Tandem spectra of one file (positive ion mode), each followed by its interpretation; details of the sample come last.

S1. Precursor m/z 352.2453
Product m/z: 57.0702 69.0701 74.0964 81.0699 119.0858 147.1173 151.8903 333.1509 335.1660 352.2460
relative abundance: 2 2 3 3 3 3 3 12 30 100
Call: The ion is C18H35NNaO4+. This ion alone may not settle the call. It comes off at 392 s.

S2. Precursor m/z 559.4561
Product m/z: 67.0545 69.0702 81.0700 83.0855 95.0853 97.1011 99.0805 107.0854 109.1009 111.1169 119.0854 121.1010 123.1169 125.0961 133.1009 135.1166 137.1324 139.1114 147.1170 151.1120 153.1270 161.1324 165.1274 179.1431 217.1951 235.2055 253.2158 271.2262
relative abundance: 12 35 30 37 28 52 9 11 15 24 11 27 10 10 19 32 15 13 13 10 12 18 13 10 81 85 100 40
label: [C5H7+] [C5H9+] [C6H9+] [C6H11+] [C7H11+] [C7H13+] [C6H11O+] [C8H11+] [C8H13+] [C8H15+] [C9H11+] [C9H13+] [C9H15+] [C8H13O+] [C10H13+] [C10H15+] [C10H17+] [C9H15O+] [C11H15+] [C10H15O+] [C10H17O+] [C12H17+] [C11H17O+] [C12H19O+] [C16H25+] [C16H27O+] [C16H29O2+] [C16H31O3+]
Call: Ion formula probably C32H63O7+. Confidence 0.53. It comes off at 390 s.
Possible structures for C32H62O7 [M+H]+ (probability): O=C(O)CCCCCCCCC(O)CCCCCCOC(=O)CCCCCCCCC(O)CCCCCCO (0.07); O=C(O)CCCCCCCCC(CCCCCCO)OC(=O)CCCCCCCCC(O)CCCCCCO (0.06); not listed (0.87)

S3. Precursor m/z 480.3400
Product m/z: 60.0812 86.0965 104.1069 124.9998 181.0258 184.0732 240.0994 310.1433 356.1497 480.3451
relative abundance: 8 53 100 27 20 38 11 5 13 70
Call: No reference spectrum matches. No formula scored well. By mass alone: 104.1069 C5H14NO+, 86.0965 C5H12N+, 60.0812 C3H10N+. Possible markers: 104.1069 (choline). It comes off at 391 s.

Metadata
Sample origin: Mus musculus
Acquired on: Q Exactive
Run details: latitude and longitude as deposited: 42.06 N, 87.67 W; time: necropsy; method: C18 reverse phase, positive mode, Q Exactive; strain: C57BL/6N; treatment: MV; extract: methanol-water (1:1); sleep: sleep deprivation; material: stool
Study: ONR Primary - Stool
Accession: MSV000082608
